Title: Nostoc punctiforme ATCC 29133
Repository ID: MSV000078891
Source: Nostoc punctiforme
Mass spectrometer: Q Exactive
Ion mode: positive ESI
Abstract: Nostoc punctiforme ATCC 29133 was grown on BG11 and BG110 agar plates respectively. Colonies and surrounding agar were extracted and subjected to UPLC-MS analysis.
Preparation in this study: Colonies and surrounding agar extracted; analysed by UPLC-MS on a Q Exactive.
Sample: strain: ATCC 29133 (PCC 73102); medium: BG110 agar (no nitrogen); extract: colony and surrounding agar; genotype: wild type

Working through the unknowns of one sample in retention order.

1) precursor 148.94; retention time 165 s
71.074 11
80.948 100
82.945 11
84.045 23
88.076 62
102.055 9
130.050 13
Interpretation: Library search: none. Formula: undetermined.

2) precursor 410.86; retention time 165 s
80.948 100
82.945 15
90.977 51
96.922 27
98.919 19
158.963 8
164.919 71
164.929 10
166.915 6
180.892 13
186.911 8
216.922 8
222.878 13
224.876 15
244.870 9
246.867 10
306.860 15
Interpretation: Reads as inorganic or metal-containing ion.

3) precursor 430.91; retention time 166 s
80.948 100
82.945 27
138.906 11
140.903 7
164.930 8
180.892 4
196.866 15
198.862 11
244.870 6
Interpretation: Reads as inorganic or metal-containing ion.

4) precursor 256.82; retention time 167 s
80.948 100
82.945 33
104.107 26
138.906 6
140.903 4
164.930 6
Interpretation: Reads as inorganic or metal-containing ion.

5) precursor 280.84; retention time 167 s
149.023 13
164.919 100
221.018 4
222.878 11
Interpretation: Reads as inorganic or metal-containing ion.

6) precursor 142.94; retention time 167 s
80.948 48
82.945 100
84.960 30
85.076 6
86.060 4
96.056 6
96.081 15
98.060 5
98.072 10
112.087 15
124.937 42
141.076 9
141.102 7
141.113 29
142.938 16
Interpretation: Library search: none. Formula: undetermined.

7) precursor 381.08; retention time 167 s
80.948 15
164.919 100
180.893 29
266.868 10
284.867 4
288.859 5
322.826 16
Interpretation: Reads as inorganic or metal-containing ion.

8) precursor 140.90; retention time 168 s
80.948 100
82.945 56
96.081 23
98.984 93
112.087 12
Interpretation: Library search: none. Formula: undetermined.

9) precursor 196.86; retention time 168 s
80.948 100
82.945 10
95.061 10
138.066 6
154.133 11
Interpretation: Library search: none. Formula: undetermined.

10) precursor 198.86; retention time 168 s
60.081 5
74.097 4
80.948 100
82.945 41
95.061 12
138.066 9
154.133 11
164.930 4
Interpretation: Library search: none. Formula: undetermined.

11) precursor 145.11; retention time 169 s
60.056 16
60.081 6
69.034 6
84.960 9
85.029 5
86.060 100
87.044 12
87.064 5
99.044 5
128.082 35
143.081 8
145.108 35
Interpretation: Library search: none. Formula: undetermined. Small ions: 128.082 C5H10N3O+, 87.044 C4H7O2+, 86.060 C4H8NO+, 60.081 C3H10N+.

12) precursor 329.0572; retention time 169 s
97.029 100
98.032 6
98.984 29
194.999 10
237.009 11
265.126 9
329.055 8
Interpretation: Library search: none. Formula: undetermined. Small ions: 97.029 C5H5O2+.

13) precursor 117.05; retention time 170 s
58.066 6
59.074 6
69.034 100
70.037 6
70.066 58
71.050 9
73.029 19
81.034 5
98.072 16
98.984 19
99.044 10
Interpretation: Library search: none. Formula: undetermined. Small ions: 70.066 C4H8N+, 58.066 C3H8N+.

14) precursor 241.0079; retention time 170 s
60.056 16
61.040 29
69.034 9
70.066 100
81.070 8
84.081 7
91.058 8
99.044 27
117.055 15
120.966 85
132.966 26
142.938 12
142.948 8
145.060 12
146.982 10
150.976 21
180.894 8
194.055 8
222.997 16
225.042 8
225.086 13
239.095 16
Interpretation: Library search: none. Formula: undetermined.

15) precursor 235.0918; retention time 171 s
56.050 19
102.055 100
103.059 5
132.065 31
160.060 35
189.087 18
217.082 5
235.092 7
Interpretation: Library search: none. Formula: undetermined. Small ions: 132.065 C5H10NO3+, 102.055 C4H8NO2+, 56.050 C3H6N+.
